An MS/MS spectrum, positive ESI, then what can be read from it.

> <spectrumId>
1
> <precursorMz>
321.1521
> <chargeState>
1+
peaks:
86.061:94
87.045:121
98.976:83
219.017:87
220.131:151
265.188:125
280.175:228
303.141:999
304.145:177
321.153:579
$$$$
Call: Precursor loses H2O to 303.141. Low-mass fragments fit 87.045 C4H7O2+, 86.061 C4H8NO+. RT 79 s.

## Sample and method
Listed for the study as a whole: Homo sapiens, environmental samples
Acquired on: Orbitrap (Q-Exactive)
Preparation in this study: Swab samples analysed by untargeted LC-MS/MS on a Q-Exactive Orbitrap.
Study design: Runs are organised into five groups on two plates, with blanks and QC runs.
Material: swab
MassIVE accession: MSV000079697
